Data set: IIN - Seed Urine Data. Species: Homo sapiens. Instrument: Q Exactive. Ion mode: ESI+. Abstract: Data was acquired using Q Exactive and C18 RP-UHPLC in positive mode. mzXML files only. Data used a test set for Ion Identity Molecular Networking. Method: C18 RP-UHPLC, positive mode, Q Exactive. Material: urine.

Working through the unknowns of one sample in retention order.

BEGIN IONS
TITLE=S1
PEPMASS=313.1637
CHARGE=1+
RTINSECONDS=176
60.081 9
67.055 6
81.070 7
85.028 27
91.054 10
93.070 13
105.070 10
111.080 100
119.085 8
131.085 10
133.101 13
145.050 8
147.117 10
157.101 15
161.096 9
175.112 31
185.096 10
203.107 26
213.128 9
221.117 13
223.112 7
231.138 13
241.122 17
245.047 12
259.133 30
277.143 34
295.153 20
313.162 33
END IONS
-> Best ion formula, uncertain: C16H25O6+. This scan alone may not settle the call.
Assigned peaks: 67.055 C5H7+; 81.070 C6H9+; 85.028 C4H5O2+; 91.054 C7H7+; 93.070 C7H9+; 105.070 C8H9+; 111.080 C7H11O+; 119.085 C9H11+; 131.085 C10H11+; 133.101 C10H13+; 145.050 C6H9O4+; 147.117 C11H15+; 157.101 C12H13+; 161.096 C11H13O+; 175.112 C12H15O+; 185.096 C13H13O+; 203.107 C13H15O2+; 213.128 C15H17O+; 221.117 C13H17O3+ (C3H8O3 lost); 223.112 C16H15O+ (H10O5 lost); 231.138 C15H19O2+ (CH6O4 lost); 241.122 C16H17O2+ (H8O4 lost); 259.133 C16H19O3+ (3 H2O lost); 277.143 C16H21O4+ (2 H2O lost); 295.153 C16H23O5+ (H2O lost); 313.162 C16H25O6+ (precursor)

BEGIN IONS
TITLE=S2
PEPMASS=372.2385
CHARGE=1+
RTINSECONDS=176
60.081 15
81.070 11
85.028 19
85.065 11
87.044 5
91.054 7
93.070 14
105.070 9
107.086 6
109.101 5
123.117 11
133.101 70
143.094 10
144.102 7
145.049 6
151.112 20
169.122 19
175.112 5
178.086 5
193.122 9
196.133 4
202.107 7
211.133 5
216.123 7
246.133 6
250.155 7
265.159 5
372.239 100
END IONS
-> Likely formula C19H33NO6 ([M+H]+, ion C19H34NO6+). This scan alone may not settle the call.
Assigned peaks: 60.081 C3H10N+; 81.070 C6H9+; 85.028 C4H5O2+; 85.065 C5H9O+; 87.044 C4H7O2+; 91.054 C7H7+; 93.070 C7H9+; 105.070 C8H9+; 107.086 C8H11+; 109.101 C8H13+; 123.117 C9H15+; 133.101 C10H13+; 144.102 C7H14NO2+; 145.049 C6H9O4+; 151.112 C10H15O+; 169.122 C10H17O2+; 175.112 C12H15O+; 178.086 C10H12NO2+; 193.122 C12H17O2+; 196.133 C11H18NO2+; 202.107 C9H16NO4+; 211.133 C12H19O3+; 216.123 C10H18NO4+; 246.133 C11H20NO5+; 372.239 C19H34NO6+ (precursor)

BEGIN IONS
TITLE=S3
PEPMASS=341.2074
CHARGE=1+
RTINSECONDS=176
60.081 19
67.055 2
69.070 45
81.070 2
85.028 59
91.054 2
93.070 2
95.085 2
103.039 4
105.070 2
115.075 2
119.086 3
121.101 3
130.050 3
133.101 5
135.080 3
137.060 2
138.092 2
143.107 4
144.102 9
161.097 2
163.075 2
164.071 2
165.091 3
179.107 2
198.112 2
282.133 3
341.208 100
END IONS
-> Best ion formula, uncertain: C17H29N2O5+. This scan alone may not settle the call.
Assigned peaks: 60.081 C3H10N+; 69.070 C5H9+; 85.028 C4H5O2+; 103.039 C4H7O3+; 119.086 C9H11+; 121.101 C9H13+; 130.050 C5H8NO3+; 133.101 C10H13+; 135.080 C9H11O+; 143.107 C8H15O2+; 144.102 C7H14NO2+; 163.075 C10H11O2+; 165.091 C10H13O2+; 282.133 C14H20NO5+ (C3H9N lost); 341.208 C17H29N2O5+ (precursor)

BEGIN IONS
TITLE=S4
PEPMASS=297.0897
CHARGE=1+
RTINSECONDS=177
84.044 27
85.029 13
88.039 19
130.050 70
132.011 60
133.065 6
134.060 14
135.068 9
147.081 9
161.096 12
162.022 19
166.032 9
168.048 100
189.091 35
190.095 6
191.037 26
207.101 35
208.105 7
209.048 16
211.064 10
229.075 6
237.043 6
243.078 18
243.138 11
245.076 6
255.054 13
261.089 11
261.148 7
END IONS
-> Mass differences fit C5H7NO3 to 168.048. By mass alone: 130.050 C5H8NO3+, 88.039 C3H6NO2+, 85.029 C4H5O2+, 84.044 C4H6NO+. Candidate ion formulas, none certain: C13H17N2O4S+ 0.16. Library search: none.

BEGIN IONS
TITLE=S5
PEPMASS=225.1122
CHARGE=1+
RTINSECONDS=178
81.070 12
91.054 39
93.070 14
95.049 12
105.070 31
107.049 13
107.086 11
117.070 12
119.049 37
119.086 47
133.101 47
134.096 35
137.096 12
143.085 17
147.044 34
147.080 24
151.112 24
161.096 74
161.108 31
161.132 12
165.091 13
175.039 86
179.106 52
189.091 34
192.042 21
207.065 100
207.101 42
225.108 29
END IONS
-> The ion is C12H17O4+.
Assigned peaks: 81.070 C6H9+; 91.054 C7H7+; 93.070 C7H9+; 95.049 C6H7O+; 105.070 C8H9+; 107.049 C7H7O+; 107.086 C8H11+; 117.070 C9H9+; 119.049 C8H7O+; 119.086 C9H11+; 133.101 C10H13+ (C2H4O4 lost); 137.096 C9H13O+ (C3H4O3 lost); 143.085 C11H11+ (CH6O4 lost); 147.044 C9H7O2+ (C3H10O2 lost); 147.080 C10H11O+ (C2H6O3 lost); 151.112 C10H15O+ (C2H2O3 lost); 161.096 C11H13O+ (CH2O2 + H2O lost); 165.091 C10H13O2+ (C2H4O2 lost); 179.106 C11H15O2+ (CH2O2 lost); 189.091 C12H13O2+ (2 H2O lost); 207.101 C12H15O3+ (H2O lost)

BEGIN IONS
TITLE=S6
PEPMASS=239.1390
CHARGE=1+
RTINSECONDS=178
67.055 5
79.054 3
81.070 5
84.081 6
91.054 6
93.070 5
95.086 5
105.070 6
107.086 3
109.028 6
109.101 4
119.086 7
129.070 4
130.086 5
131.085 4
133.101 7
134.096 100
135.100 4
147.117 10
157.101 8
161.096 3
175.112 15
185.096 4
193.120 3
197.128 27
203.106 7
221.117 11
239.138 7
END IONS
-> Best ion formula, uncertain: C12H19N2O3+.
Assigned peaks: 67.055 C5H7+; 81.070 C6H9+; 84.081 C5H10N+; 91.054 C7H7+; 93.070 C7H9+; 95.086 C7H11+; 105.070 C8H9+; 109.028 C6H5O2+; 109.101 C8H13+; 119.086 C9H11+; 130.086 C6H12NO2+; 131.085 C10H11+; 133.101 C10H13+; 134.096 C9H12N+; 147.117 C11H15+ (CH4N2O3 lost); 197.128 C10H17N2O2+ (C2H2O lost); 239.138 C12H19N2O3+ (precursor)

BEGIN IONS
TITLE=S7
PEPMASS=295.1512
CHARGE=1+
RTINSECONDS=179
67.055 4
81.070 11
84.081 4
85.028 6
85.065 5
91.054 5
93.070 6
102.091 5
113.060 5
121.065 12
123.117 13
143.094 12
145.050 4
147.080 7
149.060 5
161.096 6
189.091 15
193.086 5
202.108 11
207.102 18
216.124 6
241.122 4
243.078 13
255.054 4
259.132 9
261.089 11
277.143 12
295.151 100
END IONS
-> Best ion formula, uncertain: C11H23N2O7+. This spectrum alone may not be enough to confirm it.
Assigned peaks: 67.055 C5H7+; 81.070 C6H9+; 84.081 C5H10N+; 85.028 C4H5O2+; 85.065 C5H9O+; 91.054 C7H7+; 93.070 C7H9+; 102.091 C5H12NO+; 113.060 C6H9O2+; 121.065 C8H9O+; 123.117 C9H15+; 145.050 C6H9O4+; 147.080 C10H11O+; 149.060 C9H9O2+; 202.108 C9H16NO4+ (C2H7NO3 lost); 216.124 C10H18NO4+ (CH5NO3 lost); 295.151 C11H23N2O7+ (precursor)

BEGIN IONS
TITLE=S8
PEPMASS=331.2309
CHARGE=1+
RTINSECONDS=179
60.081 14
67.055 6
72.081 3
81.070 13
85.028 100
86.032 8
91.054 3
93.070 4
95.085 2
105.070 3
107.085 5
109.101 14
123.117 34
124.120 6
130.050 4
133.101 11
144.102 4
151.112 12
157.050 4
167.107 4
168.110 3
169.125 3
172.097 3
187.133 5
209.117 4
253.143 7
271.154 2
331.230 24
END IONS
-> Tentatively the lipid CAR 10:1;O (C17H31NO5, [M+H]+). The selected precursor is its M+1 isotope peak.

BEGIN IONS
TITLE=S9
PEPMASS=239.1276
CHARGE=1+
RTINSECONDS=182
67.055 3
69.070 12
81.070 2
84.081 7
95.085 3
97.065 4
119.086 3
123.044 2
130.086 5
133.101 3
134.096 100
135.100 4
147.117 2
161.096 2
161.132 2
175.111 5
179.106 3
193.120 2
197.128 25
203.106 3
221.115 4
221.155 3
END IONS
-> The ion is C13H19O4+. This scan alone may not settle the call. Much of the strong signal is not assigned to this ion.

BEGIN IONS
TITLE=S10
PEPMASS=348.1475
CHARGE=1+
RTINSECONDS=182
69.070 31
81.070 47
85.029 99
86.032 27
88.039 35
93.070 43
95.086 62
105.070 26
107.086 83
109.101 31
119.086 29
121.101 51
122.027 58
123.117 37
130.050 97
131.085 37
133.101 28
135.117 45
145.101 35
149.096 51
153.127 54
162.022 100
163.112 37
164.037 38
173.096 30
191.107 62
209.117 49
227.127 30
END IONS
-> Candidate ion formulas, none certain: C15H26NO6S+ 0.85. Under C15H26NO6S+: assigned ions: 227.127 C12H19O4+, 209.117 C12H17O3+, 191.107 C12H15O2+, 173.096 C12H13O+, 164.037 C5H10NO3S+, 163.112 C11H15O+, 162.022 C5H8NO3S+, 153.127 C10H17O+, 149.096 C10H13O+, 145.101 C11H13+, 135.117 C10H15+, 133.101 C10H13+, 131.085 C10H11+, 130.050 C5H8NO3+, 123.117 C9H15+, 122.027 C3H8NO2S+, 121.101 C9H13+, 119.086 C9H11+, 109.101 C8H13+, 107.086 C8H11+, 105.070 C8H9+, 95.086 C7H11+, 93.070 C7H9+, 88.039 C3H6NO2+, 85.029 C4H5O2+, 81.070 C6H9+, 69.070 C5H9+. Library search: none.

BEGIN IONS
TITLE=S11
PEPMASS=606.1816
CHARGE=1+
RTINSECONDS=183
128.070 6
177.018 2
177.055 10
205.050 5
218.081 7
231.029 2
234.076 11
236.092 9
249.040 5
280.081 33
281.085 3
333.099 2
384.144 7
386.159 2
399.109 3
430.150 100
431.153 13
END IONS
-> Mass differences fit C6H8O6 to 430.150. By mass alone: 128.070 C6H10NO2+. Formula: undetermined. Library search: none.

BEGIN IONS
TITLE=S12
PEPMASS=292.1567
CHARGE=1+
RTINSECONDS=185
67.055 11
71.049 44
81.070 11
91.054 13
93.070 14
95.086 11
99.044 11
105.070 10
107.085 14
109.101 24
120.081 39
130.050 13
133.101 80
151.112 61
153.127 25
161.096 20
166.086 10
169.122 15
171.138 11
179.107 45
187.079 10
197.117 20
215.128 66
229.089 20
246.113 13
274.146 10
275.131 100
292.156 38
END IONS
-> Best ion formula, uncertain: C13H26NO4S+.
Assigned peaks: 67.055 C5H7+; 71.049 C4H7O+; 81.070 C6H9+; 91.054 C7H7+; 93.070 C7H9+; 95.086 C7H11+; 99.044 C5H7O2+; 105.070 C8H9+; 107.085 C8H11+; 109.101 C8H13+; 133.101 C10H13+; 151.112 C10H15O+; 153.127 C10H17O+; 161.096 C11H13O+; 169.122 C10H17O2+; 171.138 C10H19O2+; 179.107 C11H15O2+; 187.079 C9H15O2S+; 197.117 C11H17O3+ (C2H9NOS lost); 215.128 C11H19O4+ (C2H7NS lost); 229.089 C11H17O3S+ (C2H9NO lost); 274.146 C13H24NO3S+ (H2O lost); 275.131 C13H23O4S+ (NH3 lost); 292.156 C13H26NO4S+ (precursor)

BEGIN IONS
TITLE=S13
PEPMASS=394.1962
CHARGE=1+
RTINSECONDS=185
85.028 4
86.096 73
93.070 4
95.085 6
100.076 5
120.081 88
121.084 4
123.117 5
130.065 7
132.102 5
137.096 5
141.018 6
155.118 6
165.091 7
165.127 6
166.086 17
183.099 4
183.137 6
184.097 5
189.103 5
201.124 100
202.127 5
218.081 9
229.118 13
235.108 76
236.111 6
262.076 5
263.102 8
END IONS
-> Tentatively Leu-Phe-Asp, CC(C)CC(N)C(=O)NC(Cc1ccccc1)C(=O)NC(CC(=O)O)C(=O)O or a related isomer (C19H27N3O6, [M+H]+).
Assigned peaks: 85.028 C4H5O2+; 86.096 C5H12N+; 93.070 C7H9+; 95.085 C7H11+; 100.076 C5H10NO+; 120.081 C8H10N+; 123.117 C9H15+; 130.065 C9H8N+; 132.102 C6H14NO2+; 137.096 C9H13O+; 141.018 C6H5O4+; 155.118 C8H15N2O+; 165.091 C10H13O2+; 165.127 C11H17O+; 166.086 C9H12NO2+; 183.137 C11H19O2+; 184.097 C9H14NO3+; 189.103 C11H13N2O+; 201.124 C9H17N2O3+; 218.081 C12H12NO3+; 229.118 C10H17N2O4+; 235.108 C12H15N2O3+; 263.102 C13H15N2O4+

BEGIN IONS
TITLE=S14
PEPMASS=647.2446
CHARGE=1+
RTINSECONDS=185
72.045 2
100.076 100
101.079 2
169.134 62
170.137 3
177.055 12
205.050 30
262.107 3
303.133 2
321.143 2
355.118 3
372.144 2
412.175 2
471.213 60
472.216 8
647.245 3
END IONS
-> Mass differences fit C6H8O6 to 471.213. By mass alone: 169.134 C9H17N2O+, 100.076 C5H10NO+. Candidate ion formulas, none certain: C31H39N2O13+ 0.29. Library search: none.

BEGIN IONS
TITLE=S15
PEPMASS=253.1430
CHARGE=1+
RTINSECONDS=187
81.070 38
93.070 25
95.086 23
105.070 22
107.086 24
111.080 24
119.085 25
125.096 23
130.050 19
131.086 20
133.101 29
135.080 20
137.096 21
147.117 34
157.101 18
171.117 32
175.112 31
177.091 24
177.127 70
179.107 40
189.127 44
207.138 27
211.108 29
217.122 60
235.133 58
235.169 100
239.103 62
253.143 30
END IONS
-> The ion is C14H21O4+.
Assigned peaks: 81.070 C6H9+; 93.070 C7H9+; 95.086 C7H11+; 105.070 C8H9+; 107.086 C8H11+; 111.080 C7H11O+; 119.085 C9H11+; 125.096 C8H13O+; 131.086 C10H11+; 133.101 C10H13+; 135.080 C9H11O+; 137.096 C9H13O+; 147.117 C11H15+; 157.101 C12H13+ (C2H8O4 lost); 171.117 C13H15+ (CH6O4 lost); 175.112 C12H15O+ (C2H6O3 lost); 177.091 C11H13O2+ (C3H8O2 lost); 177.127 C12H17O+ (C2H4O3 lost); 179.107 C11H15O2+ (C3H6O2 lost); 189.127 C13H17O+ (CH2O2 + H2O lost); 207.138 C13H19O2+ (CH2O2 lost); 217.122 C14H17O2+ (2 H2O lost); 235.133 C14H19O3+ (H2O lost); 253.143 C14H21O4+ (precursor)
